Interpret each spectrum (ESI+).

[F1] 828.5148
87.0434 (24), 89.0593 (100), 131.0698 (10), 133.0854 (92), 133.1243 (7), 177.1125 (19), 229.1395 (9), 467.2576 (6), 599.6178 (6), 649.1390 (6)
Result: Tentative composition C36H78NO19+. This ion alone may not settle the call. RT 4.8 min.
Peak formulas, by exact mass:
  87.0434 C4H7O2+
  89.0593 C4H9O2+
  131.0698 C6H11O3+
  133.0854 C6H13O3+

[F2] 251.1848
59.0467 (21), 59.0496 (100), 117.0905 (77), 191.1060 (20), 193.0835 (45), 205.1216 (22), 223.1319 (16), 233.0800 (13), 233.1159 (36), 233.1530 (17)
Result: Likely formula C12H26O5 ([M+H]+, ion C12H27O5+). RT 4.1 min.

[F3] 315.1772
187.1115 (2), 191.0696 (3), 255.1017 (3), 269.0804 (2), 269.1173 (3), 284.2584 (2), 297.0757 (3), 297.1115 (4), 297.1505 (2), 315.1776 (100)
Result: Probably not a sample metabolite as such: calcium adduct ion, CaC14H31N2OS+. RT 5.9 min.

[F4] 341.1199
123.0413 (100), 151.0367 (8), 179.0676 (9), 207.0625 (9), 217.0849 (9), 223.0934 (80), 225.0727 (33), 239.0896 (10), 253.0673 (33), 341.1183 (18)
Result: Likely formula C14H22O8 ([M+Na]+, ion C14H22NaO8+). RT 5.3 min.
Peak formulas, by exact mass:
  123.0413 C5H8NaO2+
  151.0367 C6H8NaO3+
  179.0676 C8H12NaO3+
  207.0625 C9H12NaO4+
  217.0849 C13H13O3+
  223.0934 C10H16NaO4+
  225.0727 C9H14NaO5+
  239.0896 C12H15O5+
  253.0673 C10H14NaO6+
  341.1183 C14H22NaO8+ (precursor)

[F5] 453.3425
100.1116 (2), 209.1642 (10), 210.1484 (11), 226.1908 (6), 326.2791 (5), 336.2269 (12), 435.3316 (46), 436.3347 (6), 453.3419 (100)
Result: [M+H]+ of C24H44N4O4; best candidate, uncertain: O=C1CCCCC(=O)NCCCCCCNC(=O)CCCCC(=O)NCCCCCCN1. Likely class: Lactams. RT 4.2 min.
Peak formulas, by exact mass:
  100.1116 C6H14N+
  209.1642 C12H21N2O+
  210.1484 C12H20NO2+
  226.1908 C12H24N3O+
  326.2791 C18H36N3O2+
  336.2269 C18H30N3O3+
  435.3316 C24H43N4O3+
  453.3419 C24H45N4O4+ (precursor)
Possible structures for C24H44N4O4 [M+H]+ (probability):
  O=C1CCCCC(=O)NCCCCCCNC(=O)CCCCC(=O)NCCCCCCN1 65%
  O=C1CCCCCNC(=O)CCCCCNC(=O)CCCCCNC(=O)CCCCCN1 8%
  other 27%

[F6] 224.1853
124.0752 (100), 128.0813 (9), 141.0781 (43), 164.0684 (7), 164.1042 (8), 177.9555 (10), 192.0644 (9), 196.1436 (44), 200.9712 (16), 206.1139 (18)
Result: Tentative composition C10H26NO4+. This ion alone may not settle the call. RT 4.8 min.

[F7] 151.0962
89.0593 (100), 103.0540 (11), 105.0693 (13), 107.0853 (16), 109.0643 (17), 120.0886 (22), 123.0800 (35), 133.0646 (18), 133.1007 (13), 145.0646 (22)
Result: Ion formula C6H15O4+; adduct and structure open. May be an in-source fragment. RT 4.8 min.

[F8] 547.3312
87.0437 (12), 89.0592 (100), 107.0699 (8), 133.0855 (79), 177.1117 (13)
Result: [M+H]+ of C24H50O13, probably dodecaethylene glycol, OCCOCCOCCOCCOCCOCCOCCOCCOCCOCCOCCOCCO. Likely class: Organooxygen compounds. RT 4.0 min.
Peak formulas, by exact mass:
  87.0437 C4H7O2+
  89.0592 C4H9O2+
  107.0699 C4H11O3+
  133.0855 C6H13O3+
  177.1117 C8H17O4+
Possible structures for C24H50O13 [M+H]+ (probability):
  dodecaethylene glycol, OCCOCCOCCOCCOCCOCCOCCOCCOCCOCCOCCOCCO 84%
  other 16%

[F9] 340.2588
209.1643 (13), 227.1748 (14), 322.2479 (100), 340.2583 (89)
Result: [M+H]+ of C18H33N3O3, probably O=C1CCCCCNC(=O)CCCCCNC(=O)CCCCCN1. Likely class: Lactams. RT 3.3 min.
Peak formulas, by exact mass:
  209.1643 C12H21N2O+
  227.1748 C12H23N2O2+
  322.2479 C18H32N3O2+
  340.2583 C18H34N3O3+ (precursor)
Possible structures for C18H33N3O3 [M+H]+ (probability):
  O=C1CCCCCNC(=O)CCCCCNC(=O)CCCCCN1 75%
  other 25%

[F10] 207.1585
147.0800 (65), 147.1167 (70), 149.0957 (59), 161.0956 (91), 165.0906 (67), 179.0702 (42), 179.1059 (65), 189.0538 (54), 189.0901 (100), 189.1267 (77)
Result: Ion formula C10H23O4+; adduct and structure open. A better scan would help confirm this. RT 4.2 min.

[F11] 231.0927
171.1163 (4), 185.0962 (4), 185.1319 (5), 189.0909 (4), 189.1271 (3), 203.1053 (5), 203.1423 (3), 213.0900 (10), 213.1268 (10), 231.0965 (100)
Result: Low-mass fragments fit 171.1163 C13H15+. RT 5.9 min.

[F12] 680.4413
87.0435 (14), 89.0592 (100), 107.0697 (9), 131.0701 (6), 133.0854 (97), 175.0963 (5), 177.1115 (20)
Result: Likely formula C30H62O15 ([M+NH4]+, ion C30H66NO15+). Likely class: Organooxygen compounds. RT 4.3 min.
Peak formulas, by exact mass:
  87.0435 C4H7O2+
  89.0592 C4H9O2+
  107.0697 C4H11O3+
  131.0701 C6H11O3+
  133.0854 C6H13O3+
  175.0963 C8H15O4+
  177.1115 C8H17O4+
Possible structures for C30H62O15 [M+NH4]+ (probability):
  CCOCCOCCOCCOCCOCCOCCOCCOCCOCCOCCOCCOCCOCCOCCO 43%
  OCCOCCOCCOCCOCCOCCOCCCCOCCOCCOCCOCCOCCOCCOCCO 17%
  other 40%

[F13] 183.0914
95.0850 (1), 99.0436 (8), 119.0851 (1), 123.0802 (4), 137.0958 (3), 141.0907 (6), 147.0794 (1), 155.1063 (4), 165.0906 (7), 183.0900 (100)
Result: Low-mass fragments fit 119.0851 C9H11+, 95.0850 C7H11+. RT 3.7 min.

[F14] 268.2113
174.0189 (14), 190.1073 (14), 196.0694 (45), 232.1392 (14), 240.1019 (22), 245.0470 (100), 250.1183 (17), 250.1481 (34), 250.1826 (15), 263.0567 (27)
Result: Tentative composition C12H30NO5+. This ion alone may not settle the call. RT 5.1 min.

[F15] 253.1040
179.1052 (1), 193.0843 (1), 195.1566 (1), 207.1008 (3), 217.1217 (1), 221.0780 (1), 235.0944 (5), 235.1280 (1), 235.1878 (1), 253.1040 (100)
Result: Tentative composition C11H18NaO5+. This ion alone may not settle the call. RT 3.7 min.

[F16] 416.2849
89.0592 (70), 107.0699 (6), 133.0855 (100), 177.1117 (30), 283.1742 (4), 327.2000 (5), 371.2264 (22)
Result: Likely formula C18H38O9 ([M+NH4]+, ion C18H42NO9+). Likely class: Organooxygen compounds. RT 3.1 min.
Peak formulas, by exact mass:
  89.0592 C4H9O2+
  107.0699 C4H11O3+
  133.0855 C6H13O3+
  177.1117 C8H17O4+
  283.1742 C12H27O7+
  327.2000 C14H31O8+
  371.2264 C16H35O9+
Possible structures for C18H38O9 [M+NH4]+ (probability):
  3,6,9,12,15,18,21,24-octaoxahexacosan-1-ol, CCOCCOCCOCCOCCOCCOCCOCCOCCO 41%
  other 59%

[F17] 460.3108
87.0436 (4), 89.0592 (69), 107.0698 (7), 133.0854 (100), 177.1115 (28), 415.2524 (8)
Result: [M+NH4]+ of C20H42O10; best candidate, uncertain: PEG-10EO, CCOCCOCCOCCOCCOCCOCCOCCOCCOCCO. Likely class: Organooxygen compounds. RT 3.4 min.
Peak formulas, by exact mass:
  87.0436 C4H7O2+
  89.0592 C4H9O2+
  107.0698 C4H11O3+
  133.0854 C6H13O3+
  177.1115 C8H17O4+
  415.2524 C18H39O10+
Possible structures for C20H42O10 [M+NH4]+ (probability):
  PEG-10EO, CCOCCOCCOCCOCCOCCOCCOCCOCCOCCO 54%
  other 46%

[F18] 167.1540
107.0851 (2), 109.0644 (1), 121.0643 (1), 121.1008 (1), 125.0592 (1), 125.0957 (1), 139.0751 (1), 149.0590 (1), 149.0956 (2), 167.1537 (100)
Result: Ion formula C10H19N2+; adduct and structure open. This ion alone may not settle the call. RT 3.3 min.

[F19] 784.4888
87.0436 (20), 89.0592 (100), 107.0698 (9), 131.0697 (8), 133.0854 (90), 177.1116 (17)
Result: [M+NH4]+ of C34H70O18, probably HO-PEG17-OH, OCCOCCOCCOCCOCCOCCOCCOCCOCCOCCOCCOCCOCCOCCOCCOCCOCCO. Likely class: Organooxygen compounds. RT 4.6 min.
Peak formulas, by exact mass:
  87.0436 C4H7O2+
  89.0592 C4H9O2+
  107.0698 C4H11O3+
  131.0697 C6H11O3+
  133.0854 C6H13O3+
  177.1116 C8H17O4+
Possible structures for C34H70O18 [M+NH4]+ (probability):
  HO-PEG17-OH, OCCOCCOCCOCCOCCOCCOCCOCCOCCOCCOCCOCCOCCOCCOCCOCCOCCO 87%
  other 13%

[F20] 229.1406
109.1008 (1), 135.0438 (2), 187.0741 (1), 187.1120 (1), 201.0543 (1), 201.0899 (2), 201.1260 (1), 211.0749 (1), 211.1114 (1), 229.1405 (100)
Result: No annotation. RT 5.1 min.

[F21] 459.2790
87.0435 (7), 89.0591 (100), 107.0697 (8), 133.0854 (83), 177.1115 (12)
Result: [M+H]+ of C20H42O11, probably decaethylene glycol, OCCOCCOCCOCCOCCOCCOCCOCCOCCOCCO. Likely class: Organooxygen compounds. RT 3.6 min.
Peak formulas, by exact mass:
  87.0435 C4H7O2+
  89.0591 C4H9O2+
  107.0697 C4H11O3+
  133.0854 C6H13O3+
  177.1115 C8H17O4+
Possible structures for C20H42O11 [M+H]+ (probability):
  decaethylene glycol, OCCOCCOCCOCCOCCOCCOCCOCCOCCOCCO 70%
  other 30%

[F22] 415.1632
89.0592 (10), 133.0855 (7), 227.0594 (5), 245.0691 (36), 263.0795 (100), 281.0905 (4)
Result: Reads as metal adduct ion. RT 4.6 min.

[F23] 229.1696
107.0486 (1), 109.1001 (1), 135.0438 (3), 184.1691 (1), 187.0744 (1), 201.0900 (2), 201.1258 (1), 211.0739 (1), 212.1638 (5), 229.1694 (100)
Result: No confident match or formula. RT 5.1 min.

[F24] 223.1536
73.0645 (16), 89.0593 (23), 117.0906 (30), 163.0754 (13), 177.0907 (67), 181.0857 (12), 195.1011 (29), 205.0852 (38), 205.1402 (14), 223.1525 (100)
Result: Ion formula C10H23O5+; adduct and structure open. RT 3.2 min.

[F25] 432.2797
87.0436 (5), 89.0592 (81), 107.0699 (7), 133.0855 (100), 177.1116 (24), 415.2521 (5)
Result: [M+NH4]+ of C18H38O10, probably Nonaethylene glycol, OCCOCCOCCOCCOCCOCCOCCOCCOCCO. Likely class: Organooxygen compounds. RT 3.4 min.
Peak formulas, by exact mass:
  87.0436 C4H7O2+
  89.0592 C4H9O2+
  107.0699 C4H11O3+
  133.0855 C6H13O3+
  177.1116 C8H17O4+
  415.2521 C18H39O10+
Possible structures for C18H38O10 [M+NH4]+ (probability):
  Nonaethylene glycol, OCCOCCOCCOCCOCCOCCOCCOCCOCCO 88%
  other 12%

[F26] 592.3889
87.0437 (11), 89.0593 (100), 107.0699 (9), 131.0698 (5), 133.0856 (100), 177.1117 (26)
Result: Likely formula C26H54O13 ([M+NH4]+, ion C26H58NO13+). Likely class: Organooxygen compounds. RT 4.0 min.
Peak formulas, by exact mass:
  87.0437 C4H7O2+
  89.0593 C4H9O2+
  107.0699 C4H11O3+
  131.0698 C6H11O3+
  133.0856 C6H13O3+
  177.1117 C8H17O4+
Possible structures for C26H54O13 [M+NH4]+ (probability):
  CCOCCOCCOCCOCCOCCOCCOCCOCCOCCOCCOCCOCCO 43%
  OCCOCCOCCOCCOCCOCCCCOCCOCCOCCOCCOCCOCCO 5%
  other 52%

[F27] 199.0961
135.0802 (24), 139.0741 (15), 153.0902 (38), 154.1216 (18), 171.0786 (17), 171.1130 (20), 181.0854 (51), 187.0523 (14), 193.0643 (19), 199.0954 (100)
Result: Precursor loses H2O to 181.0854, CH2O2 to 153.0902, C2H4O2 to 139.0741, CH2O2 + H2O to 135.0802. Low-mass fragments fit 135.0802 C9H11O+. RT 3.3 min.

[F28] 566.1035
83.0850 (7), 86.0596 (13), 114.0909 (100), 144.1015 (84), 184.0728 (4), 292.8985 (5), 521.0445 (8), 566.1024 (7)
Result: Low-mass fragments fit 144.1015 C7H14NO2+, 114.0909 C6H12NO+, 86.0596 C4H8NO+, 83.0850 C6H11+. RT 5.6 min.

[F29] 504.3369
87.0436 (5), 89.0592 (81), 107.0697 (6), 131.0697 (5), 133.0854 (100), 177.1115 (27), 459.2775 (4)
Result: [M+NH4]+ of C22H46O11; best candidate, uncertain: CCOCCOCCOCCOCCOCCOCCOCCOCCOCCOCCO. Likely class: Organooxygen compounds. RT 3.6 min.
Peak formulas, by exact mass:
  87.0436 C4H7O2+
  89.0592 C4H9O2+
  107.0697 C4H11O3+
  131.0697 C6H11O3+
  133.0854 C6H13O3+
  177.1115 C8H17O4+
  459.2775 C20H43O11+
Possible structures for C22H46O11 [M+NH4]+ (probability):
  CCOCCOCCOCCOCCOCCOCCOCCOCCOCCOCCO 64%
  OCCOCCOCCOCCOCCCCOCCOCCOCCOCCOCCO 3%
  other 33%

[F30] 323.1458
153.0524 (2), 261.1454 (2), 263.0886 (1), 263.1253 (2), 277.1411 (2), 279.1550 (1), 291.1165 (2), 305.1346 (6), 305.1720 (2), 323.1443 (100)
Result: Tentative composition C15H24NaO6+. A better scan would help confirm this. RT 4.9 min.
Peak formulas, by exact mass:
  153.0524 C6H10NaO3+
  261.1454 C14H22NaO3+
  263.0886 C12H16NaO5+
  263.1253 C13H20NaO4+
  279.1550 C14H24NaO4+
  305.1346 C15H22NaO5+
  323.1443 C15H24NaO6+ (precursor)

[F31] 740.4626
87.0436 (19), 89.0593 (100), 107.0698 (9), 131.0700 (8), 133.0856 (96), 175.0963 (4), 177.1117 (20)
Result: [M+NH4]+ of C32H66O17, probably HO-PEG16-OH, OCCOCCOCCOCCOCCOCCOCCOCCOCCOCCOCCOCCOCCOCCOCCOCCO. Likely class: Organooxygen compounds. RT 4.5 min.
Peak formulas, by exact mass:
  87.0436 C4H7O2+
  89.0593 C4H9O2+
  107.0698 C4H11O3+
  131.0700 C6H11O3+
  133.0856 C6H13O3+
  175.0963 C8H15O4+
  177.1117 C8H17O4+
Possible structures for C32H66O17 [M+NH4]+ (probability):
  HO-PEG16-OH, OCCOCCOCCOCCOCCOCCOCCOCCOCCOCCOCCOCCOCCOCCOCCOCCO 84%
  other 16%

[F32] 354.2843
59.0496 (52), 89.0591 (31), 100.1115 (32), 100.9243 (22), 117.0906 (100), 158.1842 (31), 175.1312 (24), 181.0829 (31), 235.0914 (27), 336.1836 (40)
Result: Ion formula C17H40NO6+; adduct and structure open. A better scan would help confirm this. RT 5.0 min.
Peak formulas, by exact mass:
  59.0496 C3H7O+
  89.0591 C4H9O2+
  117.0906 C6H13O2+

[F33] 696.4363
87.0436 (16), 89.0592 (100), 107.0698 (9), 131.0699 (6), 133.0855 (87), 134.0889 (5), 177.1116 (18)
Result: [M+NH4]+ of C30H62O16, probably HO-PEG15-OH, OCCOCCOCCOCCOCCOCCOCCOCCOCCOCCOCCOCCOCCOCCOCCO. Likely class: Organooxygen compounds. RT 4.4 min.
Peak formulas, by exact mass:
  87.0436 C4H7O2+
  89.0592 C4H9O2+
  107.0698 C4H11O3+
  131.0699 C6H11O3+
  133.0855 C6H13O3+
  177.1116 C8H17O4+
Possible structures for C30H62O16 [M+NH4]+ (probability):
  HO-PEG15-OH, OCCOCCOCCOCCOCCOCCOCCOCCOCCOCCOCCOCCOCCOCCOCCO 89%
  other 11%

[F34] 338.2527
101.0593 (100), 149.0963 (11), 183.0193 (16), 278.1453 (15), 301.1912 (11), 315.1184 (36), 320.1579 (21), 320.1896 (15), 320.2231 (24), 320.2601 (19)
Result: Tentative composition C16H36NO6+. This ion alone may not settle the call. RT 5.6 min.

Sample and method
Source given for the study: environmental samples
MS platform: LTQ Orbitrap Elite
Preparation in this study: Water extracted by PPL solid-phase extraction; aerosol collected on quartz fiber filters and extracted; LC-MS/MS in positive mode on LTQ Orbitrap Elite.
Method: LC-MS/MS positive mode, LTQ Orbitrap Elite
Material: aerosol
Setting: coastal air
Latitude and longitude as deposited: 32.58 N, 117.13 W
Site: Imperial Beach
Dataset: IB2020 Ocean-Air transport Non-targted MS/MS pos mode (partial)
